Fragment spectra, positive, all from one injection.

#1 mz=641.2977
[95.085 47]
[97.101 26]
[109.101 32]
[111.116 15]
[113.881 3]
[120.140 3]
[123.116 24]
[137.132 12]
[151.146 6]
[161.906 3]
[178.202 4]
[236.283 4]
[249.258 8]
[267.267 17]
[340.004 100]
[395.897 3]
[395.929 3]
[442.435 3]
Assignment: Fragments with one fitting formula: 137.132 C10H17+, 123.116 C9H15+, 111.116 C8H15+, 109.101 C8H13+, 97.101 C7H13+, 95.085 C7H11+. No confident formula. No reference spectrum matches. Retention 53.0 min.

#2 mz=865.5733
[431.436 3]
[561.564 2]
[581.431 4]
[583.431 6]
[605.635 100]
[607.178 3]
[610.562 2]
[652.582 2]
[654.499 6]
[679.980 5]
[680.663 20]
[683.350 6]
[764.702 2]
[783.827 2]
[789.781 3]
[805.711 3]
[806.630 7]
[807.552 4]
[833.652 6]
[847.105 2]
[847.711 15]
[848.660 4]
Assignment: Ion formula probably C45H86O13P+. Another ion of the same compound would help confirm this. Much of the strong signal is not assigned to this ion. Retention 53.1 min.

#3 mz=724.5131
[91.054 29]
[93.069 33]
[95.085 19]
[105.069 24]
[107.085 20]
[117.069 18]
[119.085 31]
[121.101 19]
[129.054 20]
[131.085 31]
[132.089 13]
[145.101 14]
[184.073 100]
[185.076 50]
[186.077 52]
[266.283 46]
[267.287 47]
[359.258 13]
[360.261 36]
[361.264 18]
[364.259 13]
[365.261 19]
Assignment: Ion formula probably C41H73NO7P+. Class: Glycerophospholipids. What was isolated is the M+2 isotope of that ion. (p = 0.87). Retention 53.4 min.

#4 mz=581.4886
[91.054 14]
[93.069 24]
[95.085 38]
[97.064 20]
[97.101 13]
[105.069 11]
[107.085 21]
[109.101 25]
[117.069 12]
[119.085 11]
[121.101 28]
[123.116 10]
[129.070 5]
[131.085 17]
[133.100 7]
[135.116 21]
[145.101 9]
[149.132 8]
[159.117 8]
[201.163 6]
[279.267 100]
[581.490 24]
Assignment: Ion formula probably C39H65O3+. Retention 53.4 min.
Annotated peaks: 91.054 C7H7+ | 93.069 C7H9+ | 95.085 C7H11+ | 97.064 C6H9O+ | 97.101 C7H13+ | 105.069 C8H9+ | 107.085 C8H11+ | 109.101 C8H13+ | 117.069 C9H9+ | 119.085 C9H11+ | 121.101 C9H13+ | 123.116 C9H15+ | 129.070 C10H9+ | 131.085 C10H11+ | 133.100 C10H13+ | 135.116 C10H15+ | 145.101 C11H13+ | 149.132 C11H17+ | 159.117 C12H15+ | 201.163 C15H21+ | 279.267 C19H35O+ | 581.490 precursor

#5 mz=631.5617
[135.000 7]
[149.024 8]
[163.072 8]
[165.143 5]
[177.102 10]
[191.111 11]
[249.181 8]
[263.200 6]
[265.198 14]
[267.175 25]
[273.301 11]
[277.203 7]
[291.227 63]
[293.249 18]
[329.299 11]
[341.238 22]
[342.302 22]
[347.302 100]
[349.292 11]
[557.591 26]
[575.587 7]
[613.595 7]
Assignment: Ion formula probably C41H75O4+. A better scan would help confirm this. Retention 53.5 min.

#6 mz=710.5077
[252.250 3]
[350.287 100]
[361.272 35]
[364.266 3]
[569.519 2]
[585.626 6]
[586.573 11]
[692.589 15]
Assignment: Composition C40H73NO7P+; not identified further. A better scan would help confirm this. Retention 53.9 min.

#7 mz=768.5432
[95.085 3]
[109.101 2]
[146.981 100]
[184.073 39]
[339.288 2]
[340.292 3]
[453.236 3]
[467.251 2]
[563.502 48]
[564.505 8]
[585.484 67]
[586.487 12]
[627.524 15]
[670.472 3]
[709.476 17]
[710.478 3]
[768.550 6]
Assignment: Ion formula probably C41H80NNaO8P+. Class: Glycerophospholipids. (p = 0.74). Retention 54.0 min.
Annotated peaks: 146.981 C2H5NaO4P+ | 709.476 C38H71NaO8P+ (C3H9N lost) | 768.550 precursor

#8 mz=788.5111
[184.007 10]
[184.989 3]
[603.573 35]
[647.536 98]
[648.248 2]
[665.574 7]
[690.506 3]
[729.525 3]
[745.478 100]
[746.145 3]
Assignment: Ion formula probably C43H76NNaO8P+. A better scan would help confirm this. Retention 54.2 min.

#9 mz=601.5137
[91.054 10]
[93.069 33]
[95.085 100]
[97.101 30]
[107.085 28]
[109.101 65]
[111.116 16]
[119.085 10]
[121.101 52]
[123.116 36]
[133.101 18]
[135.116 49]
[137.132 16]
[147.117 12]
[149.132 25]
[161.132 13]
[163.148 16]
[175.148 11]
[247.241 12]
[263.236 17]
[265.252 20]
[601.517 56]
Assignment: Ion C39H69O4+, likely [M+H-H2O]+ of C39H70O5; structure open. (p = 0.84). Retention 54.4 min.
Annotated peaks: 91.054 C7H7+ | 93.069 C7H9+ | 95.085 C7H11+ | 97.101 C7H13+ | 107.085 C8H11+ | 109.101 C8H13+ | 111.116 C8H15+ | 119.085 C9H11+ | 121.101 C9H13+ | 123.116 C9H15+ | 133.101 C10H13+ | 135.116 C10H15+ | 137.132 C10H17+ | 147.117 C11H15+ | 149.132 C11H17+ | 161.132 C12H17+ | 163.148 C12H19+ | 175.148 C13H19+ | 247.241 C18H31+ | 263.236 C18H31O+ | 265.252 C18H33O+ | 601.517 precursor

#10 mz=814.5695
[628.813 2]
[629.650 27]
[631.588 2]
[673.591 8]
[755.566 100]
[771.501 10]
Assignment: Ion formula probably C46H82NNaO7P+. A better scan would help confirm this. Retention 54.6 min.

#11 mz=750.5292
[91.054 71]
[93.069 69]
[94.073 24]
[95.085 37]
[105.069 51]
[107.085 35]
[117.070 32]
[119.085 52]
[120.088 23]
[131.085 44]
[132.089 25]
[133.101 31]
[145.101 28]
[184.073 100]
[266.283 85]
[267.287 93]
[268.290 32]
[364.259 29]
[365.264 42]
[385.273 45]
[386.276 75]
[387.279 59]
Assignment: Fragments with one fitting formula: 145.101 C11H13+, 133.101 C10H13+, 131.085 C10H11+, 119.085 C9H11+, 117.070 C9H9+, 107.085 C8H11+, 105.069 C8H9+, 95.085 C7H11+, 93.069 C7H9+, 91.054 C7H7+. No confident formula. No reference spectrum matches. Retention 54.7 min.

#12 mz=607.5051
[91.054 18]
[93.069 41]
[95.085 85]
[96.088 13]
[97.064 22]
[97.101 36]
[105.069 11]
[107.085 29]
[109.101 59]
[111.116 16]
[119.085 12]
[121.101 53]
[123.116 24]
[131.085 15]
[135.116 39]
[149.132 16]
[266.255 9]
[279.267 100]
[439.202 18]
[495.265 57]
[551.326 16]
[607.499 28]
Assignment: Ion formula probably C41H67O3+. Retention 54.8 min.
Annotated peaks: 91.054 C7H7+ | 93.069 C7H9+ | 95.085 C7H11+ | 97.064 C6H9O+ | 97.101 C7H13+ | 105.069 C8H9+ | 107.085 C8H11+ | 109.101 C8H13+ | 111.116 C8H15+ | 119.085 C9H11+ | 121.101 C9H13+ | 123.116 C9H15+ | 131.085 C10H11+ | 135.116 C10H15+ | 149.132 C11H17+ | 279.267 C19H35O+

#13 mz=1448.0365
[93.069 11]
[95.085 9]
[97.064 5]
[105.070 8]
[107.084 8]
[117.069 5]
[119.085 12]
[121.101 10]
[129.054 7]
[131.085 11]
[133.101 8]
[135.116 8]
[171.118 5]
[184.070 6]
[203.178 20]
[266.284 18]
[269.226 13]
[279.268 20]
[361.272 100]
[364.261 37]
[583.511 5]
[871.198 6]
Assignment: A weak lead: PE O-36:5, C41H74NO7P, [2M+H]+. Another ion of the same compound would help confirm this. (p = 0.51). Retention 55.5 min.
Annotated peaks: 93.069 C7H9+ | 95.085 C7H11+ | 97.064 C6H9O+ | 105.070 C8H9+ | 107.084 C8H11+ | 117.069 C9H9+ | 119.085 C9H11+ | 121.101 C9H13+ | 129.054 C6H9O3+ | 131.085 C10H11+ | 133.101 C10H13+ | 135.116 C10H15+ | 203.178 C15H23+ | 266.284 C18H36N+ | 279.268 C19H35O+ | 361.272 C23H37O3+ | 364.261 C18H39NO4P+

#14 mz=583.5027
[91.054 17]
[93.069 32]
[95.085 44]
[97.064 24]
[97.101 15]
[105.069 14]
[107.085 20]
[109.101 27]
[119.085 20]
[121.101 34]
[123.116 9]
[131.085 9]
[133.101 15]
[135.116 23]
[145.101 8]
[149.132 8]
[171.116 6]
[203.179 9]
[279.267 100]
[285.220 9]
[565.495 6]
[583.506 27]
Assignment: Ion formula probably C39H67O3+. (p = 0.51). Retention 55.5 min.
Annotated peaks: 91.054 C7H7+ | 93.069 C7H9+ | 95.085 C7H11+ | 97.064 C6H9O+ | 97.101 C7H13+ | 105.069 C8H9+ | 107.085 C8H11+ | 109.101 C8H13+ | 119.085 C9H11+ | 121.101 C9H13+ | 123.116 C9H15+ | 131.085 C10H11+ | 133.101 C10H13+ | 135.116 C10H15+ | 145.101 C11H13+ | 149.132 C11H17+ | 171.116 C13H15+ | 203.179 C15H23+ | 279.267 C19H35O+ | 285.220 C20H29O+ | 565.495 C39H65O2+ (H2O lost) | 583.506 precursor

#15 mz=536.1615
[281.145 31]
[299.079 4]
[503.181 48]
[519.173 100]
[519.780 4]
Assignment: Likely siloxane background ion. A better scan would help confirm this. (p = 0.93). Retention 55.6 min.

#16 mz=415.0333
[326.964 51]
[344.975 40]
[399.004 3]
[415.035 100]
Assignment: Likely inorganic or metal-containing ion. (p = 0.80). Retention 55.6 min.

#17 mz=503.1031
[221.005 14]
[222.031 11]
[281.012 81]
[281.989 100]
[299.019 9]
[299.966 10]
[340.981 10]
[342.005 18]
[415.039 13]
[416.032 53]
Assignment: Likely siloxane background ion. A better scan would help confirm this. (p = 0.93). Retention 55.7 min.

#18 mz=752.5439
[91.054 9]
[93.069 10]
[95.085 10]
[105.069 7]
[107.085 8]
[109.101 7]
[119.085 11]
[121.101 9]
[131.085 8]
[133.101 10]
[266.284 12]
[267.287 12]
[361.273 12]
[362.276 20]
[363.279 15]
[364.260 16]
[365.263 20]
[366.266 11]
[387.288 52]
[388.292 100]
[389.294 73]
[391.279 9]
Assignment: Fragments with one fitting formula: 133.101 C10H13+, 131.085 C10H11+, 121.101 C9H13+, 119.085 C9H11+, 109.101 C8H13+, 107.085 C8H11+, 105.069 C8H9+, 95.085 C7H11+, 93.069 C7H9+, 91.054 C7H7+. No confident formula. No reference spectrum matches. Retention 55.8 min.

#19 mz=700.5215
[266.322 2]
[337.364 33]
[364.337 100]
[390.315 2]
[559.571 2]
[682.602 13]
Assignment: Composition C39H75NO7P+; not identified further. A better scan would help confirm this. Retention 55.8 min.

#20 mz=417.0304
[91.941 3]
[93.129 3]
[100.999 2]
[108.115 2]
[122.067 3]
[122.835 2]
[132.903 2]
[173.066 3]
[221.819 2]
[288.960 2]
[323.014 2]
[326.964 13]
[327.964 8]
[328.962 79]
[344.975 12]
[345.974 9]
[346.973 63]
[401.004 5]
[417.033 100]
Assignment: Likely inorganic or metal-containing ion. (p = 0.80). Retention 55.8 min.

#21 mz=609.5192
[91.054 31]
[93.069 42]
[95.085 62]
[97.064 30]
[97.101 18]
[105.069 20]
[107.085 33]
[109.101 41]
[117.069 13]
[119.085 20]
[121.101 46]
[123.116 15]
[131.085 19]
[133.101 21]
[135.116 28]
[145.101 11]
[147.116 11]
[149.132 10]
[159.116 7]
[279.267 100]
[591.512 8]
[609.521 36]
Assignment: Tentative formulas, best first: C41H69O3+ (score 0.81, explains 100%); C36H69N2O5+ (score 0.17, explains 97%). If right, neutral C41H68O3, [M+H]+. Under C41H69O3+: main product ions: 591.512 C41H67O2+, 279.267 C19H35O+, 159.116 C12H15+, 149.132 C11H17+, 147.116 C11H15+, 145.101 C11H13+, 135.116 C10H15+, 133.101 C10H13+, 131.085 C10H11+, 123.116 C9H15+, 121.101 C9H13+, 119.085 C9H11+, 117.069 C9H9+, 109.101 C8H13+, 107.085 C8H11+, 105.069 C8H9+, 97.101 C7H13+, 97.064 C6H9O+, 95.085 C7H11+, 93.069 C7H9+, 91.054 C7H7+. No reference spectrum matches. Retention 55.8 min.

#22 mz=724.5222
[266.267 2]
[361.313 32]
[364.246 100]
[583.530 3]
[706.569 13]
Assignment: Ion formula probably C41H75NO7P+. A better scan would help confirm this. (p = 0.79). Retention 55.9 min.
Annotated peaks: 364.246 C21H34NO4+

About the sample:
Organism: Homo sapiens
MS platform: LTQ Orbitrap Velos
Material: Calu-3 2B4 cells
Method: lipidomics, positive mode
Time: 0 hours
Treatment: MERS-CoV delta35 mutant infection
Title: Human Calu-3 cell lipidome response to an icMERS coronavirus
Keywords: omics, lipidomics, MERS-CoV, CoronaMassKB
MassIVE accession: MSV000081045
